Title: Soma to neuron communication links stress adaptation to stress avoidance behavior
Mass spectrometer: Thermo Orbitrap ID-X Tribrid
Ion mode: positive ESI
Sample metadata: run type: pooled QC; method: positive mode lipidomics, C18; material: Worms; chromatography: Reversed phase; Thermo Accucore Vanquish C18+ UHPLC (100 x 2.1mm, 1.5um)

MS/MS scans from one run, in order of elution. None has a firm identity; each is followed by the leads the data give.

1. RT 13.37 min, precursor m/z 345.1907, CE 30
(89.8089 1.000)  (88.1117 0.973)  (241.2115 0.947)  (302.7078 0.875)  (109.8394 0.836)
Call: Tentative composition C17H29O7+. Another ion of the same compound would help confirm this. Some main peaks are unassigned, so the spectrum may be mixed. The spectrum may be mixed.

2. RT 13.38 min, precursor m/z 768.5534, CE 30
(184.0731 1.000)[C5H15NO4P+]  (627.5345 0.304)[C41H71O4+ (C2H8NO4P lost)]  (108.6078 0.063)  (686.6870 0.054)  (81.7985 0.054)
Call: Tentative composition C43H79NO8P+. Class: Glycerophospholipids. (p = 0.90) The spectrum may be mixed.

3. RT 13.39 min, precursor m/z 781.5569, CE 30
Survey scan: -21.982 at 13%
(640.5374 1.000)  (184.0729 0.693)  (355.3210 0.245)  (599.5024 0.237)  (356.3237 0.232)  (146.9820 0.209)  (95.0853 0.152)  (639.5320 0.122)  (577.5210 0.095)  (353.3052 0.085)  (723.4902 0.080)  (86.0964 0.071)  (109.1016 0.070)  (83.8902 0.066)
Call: The ion is C44H79NO8P+. What was isolated is the M+1 isotope of that ion.

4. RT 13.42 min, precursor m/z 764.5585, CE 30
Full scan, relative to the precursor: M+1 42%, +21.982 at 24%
(623.5358 1.000)  (97.1009 0.802)[C7H13+]  (83.0856 0.775)[C6H11+]  (111.1170 0.516)[C8H15+]  (184.0733 0.311)[C5H15NO4P+]  (328.2646 0.274)  (624.5366 0.224)  (95.0854 0.205)[C7H11+]  (125.1325 0.191)[C9H17+]  (81.0699 0.180)[C6H9+]  (164.0085 0.155)  (414.6754 0.148)  (109.1009 0.143)[C8H13+]  (105.9132 0.135)  (401.1834 0.132)  (523.9862 0.131)  (92.0354 0.105)
Call: Tentative composition C44H79NO7P+. (p = 0.79)

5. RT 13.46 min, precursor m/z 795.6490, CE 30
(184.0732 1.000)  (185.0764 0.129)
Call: Probably PC 35:0, C43H86NO8P, as [M+NH4]+. What was isolated is the M+2 isotope of that ion. (p = 0.71) The spectrum may be mixed.

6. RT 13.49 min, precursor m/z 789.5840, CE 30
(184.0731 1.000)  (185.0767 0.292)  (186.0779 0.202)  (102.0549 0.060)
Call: Tentative composition C43H83NO9P+. The spectrum may be mixed.

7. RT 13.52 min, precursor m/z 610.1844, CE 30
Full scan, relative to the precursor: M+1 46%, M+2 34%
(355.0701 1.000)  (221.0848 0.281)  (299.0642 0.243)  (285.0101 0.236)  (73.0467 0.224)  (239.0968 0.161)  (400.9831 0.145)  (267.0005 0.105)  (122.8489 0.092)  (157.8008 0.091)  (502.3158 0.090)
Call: Likely siloxane background ion. This scan alone may not settle the call. (p = 0.93)

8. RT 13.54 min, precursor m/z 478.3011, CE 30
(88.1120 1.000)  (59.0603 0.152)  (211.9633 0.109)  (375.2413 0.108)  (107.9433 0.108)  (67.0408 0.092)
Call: By mass alone: 88.1120 C5H14N+, 59.0603 C2H7N2+. No formula scored well. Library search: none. The spectrum may be mixed.

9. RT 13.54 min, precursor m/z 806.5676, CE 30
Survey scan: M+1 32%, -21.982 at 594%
(184.0733 1.000)[C5H15NO4P+]  (241.0491 0.155)[C14H9O4+]  (105.2332 0.141)
Call: Likely formula C46H80NO8P ([M+H]+, ion C46H81NO8P+). Class: Glycerophospholipids. This scan alone may not settle the call. (p = 0.71)

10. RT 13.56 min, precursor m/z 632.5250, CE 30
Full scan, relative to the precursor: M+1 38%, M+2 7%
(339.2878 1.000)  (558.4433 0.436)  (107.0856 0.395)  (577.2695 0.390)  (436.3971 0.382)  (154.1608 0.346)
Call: Tentative composition C39H70NO5+.

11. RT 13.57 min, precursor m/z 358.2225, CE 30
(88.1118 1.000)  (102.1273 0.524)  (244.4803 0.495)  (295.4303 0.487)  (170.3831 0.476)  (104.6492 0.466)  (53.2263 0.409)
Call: Tentative composition C18H32NO6+. Another ion of the same compound would help confirm this. Some main peaks are unassigned, so the spectrum may be mixed. The spectrum may be mixed.

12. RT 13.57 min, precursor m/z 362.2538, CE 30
(97.0645 1.000)[C6H9O+]  (113.0603 0.991)[C6H9O2+]  (99.0439 0.788)[C5H7O2+]  (86.0093 0.640)
Call: Tentative composition C18H36NO6+. This scan alone may not settle the call. (p = 0.78) The spectrum may be mixed.

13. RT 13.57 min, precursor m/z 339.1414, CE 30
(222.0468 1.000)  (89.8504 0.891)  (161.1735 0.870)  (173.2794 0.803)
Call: Tentative composition C15H24NaO7+. Another ion of the same compound would help confirm this. Some main peaks are unassigned, so the spectrum may be mixed. The spectrum may be mixed.

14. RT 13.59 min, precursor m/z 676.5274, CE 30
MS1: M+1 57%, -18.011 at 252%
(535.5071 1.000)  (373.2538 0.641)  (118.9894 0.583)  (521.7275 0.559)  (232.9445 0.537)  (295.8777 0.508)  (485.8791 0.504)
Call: Tentative composition C37H75NO7P+.

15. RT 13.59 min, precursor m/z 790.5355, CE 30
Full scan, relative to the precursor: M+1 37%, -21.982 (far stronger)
(184.0730 1.000)  (649.5178 0.877)[C39H72NO4P+•]  (164.0080 0.724)[C2H8NNaO4P+]  (120.9661 0.404)  (185.0770 0.357)  (747.4933 0.271)[C41H73NaO8P+ (C2H5N lost)]  (627.5372 0.238)  (186.0779 0.235)  (790.5270 0.167)[precursor]  (346.1790 0.072)[C23H24NO2+]  (441.3997 0.065)  (120.0211 0.065)
Call: Tentative composition C43H78NNaO8P+. This scan alone may not settle the call. (p = 0.76)

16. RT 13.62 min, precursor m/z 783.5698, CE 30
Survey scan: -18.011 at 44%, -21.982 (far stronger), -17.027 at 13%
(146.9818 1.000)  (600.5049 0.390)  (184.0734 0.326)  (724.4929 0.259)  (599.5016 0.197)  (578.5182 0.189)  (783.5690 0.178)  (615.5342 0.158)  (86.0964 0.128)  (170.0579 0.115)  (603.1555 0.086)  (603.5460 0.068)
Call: Probably PC 34:1, C42H82NO8P, as [M+Na]+. What was isolated is the M+1 isotope of that ion. (p = 0.74)

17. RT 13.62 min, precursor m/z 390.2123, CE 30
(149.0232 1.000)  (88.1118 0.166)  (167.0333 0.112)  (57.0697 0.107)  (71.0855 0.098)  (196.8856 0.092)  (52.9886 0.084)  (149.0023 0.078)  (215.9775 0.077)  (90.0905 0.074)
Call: By mass alone: 88.1118 C5H14N+, 71.0855 C5H11+, 57.0697 C4H9+. No formula scored well. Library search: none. The spectrum may be mixed.

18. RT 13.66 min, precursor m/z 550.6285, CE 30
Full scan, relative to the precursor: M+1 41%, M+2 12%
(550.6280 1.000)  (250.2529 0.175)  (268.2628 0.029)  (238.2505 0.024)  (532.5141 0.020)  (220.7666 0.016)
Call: Tentative composition C38H80N+.

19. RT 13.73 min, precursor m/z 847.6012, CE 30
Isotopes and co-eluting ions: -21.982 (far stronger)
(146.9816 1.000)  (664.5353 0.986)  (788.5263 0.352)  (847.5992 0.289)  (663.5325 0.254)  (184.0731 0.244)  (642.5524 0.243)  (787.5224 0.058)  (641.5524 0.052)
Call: The ion is C47H86NNaO8P+. What was isolated is the M+1 isotope of that ion.

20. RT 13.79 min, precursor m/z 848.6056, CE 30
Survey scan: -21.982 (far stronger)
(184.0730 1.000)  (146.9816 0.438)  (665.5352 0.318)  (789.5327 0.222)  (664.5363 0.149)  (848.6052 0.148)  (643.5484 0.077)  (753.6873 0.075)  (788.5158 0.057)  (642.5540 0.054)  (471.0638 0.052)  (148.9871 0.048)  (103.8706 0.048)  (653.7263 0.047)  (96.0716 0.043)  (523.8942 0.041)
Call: Tentative composition C47H86NNaO8P+. What was isolated is the M+2 isotope of that ion. (p = 0.81)

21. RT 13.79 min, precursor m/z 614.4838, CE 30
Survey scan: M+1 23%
(89.0596 1.000)[C4H9O2+]  (133.0856 0.862)[C6H13O3+]  (118.0068 0.253)  (274.3305 0.240)  (275.8979 0.240)  (440.7458 0.236)  (150.1823 0.233)  (402.2573 0.229)  (404.8251 0.226)  (65.0742 0.195)
Call: Tentative composition C31H68NO10+. (p = 0.69).
Possible structures for C31H64O10 [M+NH4]+ (probability): CCCCCCCCCCCCCOCCOCCOCCOCCOCCOCCOCCOCCOCCO, p=16%; none of these, p=84%

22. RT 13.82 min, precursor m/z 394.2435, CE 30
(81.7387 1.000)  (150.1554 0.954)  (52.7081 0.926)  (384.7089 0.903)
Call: Tentative composition C18H36NO8+. Another ion of the same compound would help confirm this. Some main peaks are unassigned, so the spectrum may be mixed. The spectrum may be mixed.

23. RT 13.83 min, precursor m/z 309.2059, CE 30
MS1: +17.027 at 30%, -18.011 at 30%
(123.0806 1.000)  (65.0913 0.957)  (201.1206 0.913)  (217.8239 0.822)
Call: Tentative composition C18H29O4+. Some main peaks are unassigned, so the spectrum may be mixed.

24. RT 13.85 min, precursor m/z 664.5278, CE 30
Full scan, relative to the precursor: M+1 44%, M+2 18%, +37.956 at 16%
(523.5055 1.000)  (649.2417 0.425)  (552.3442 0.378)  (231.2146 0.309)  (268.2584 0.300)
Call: The ion is C36H75NO7P+. This scan alone may not settle the call.

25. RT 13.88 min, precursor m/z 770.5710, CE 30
(184.0732 1.000)[C5H15NO4P+]  (146.9813 0.168)  (587.5045 0.072)  (711.4978 0.063)  (565.5182 0.056)[C36H69O4+]  (86.0964 0.054)[C5H12N+]  (770.5657 0.045)[precursor]
Call: Likely formula C43H80NO8P ([M+H]+, ion C43H81NO8P+). Class: Glycerophospholipids. This scan alone may not settle the call. (p = 0.85) The spectrum may be mixed.
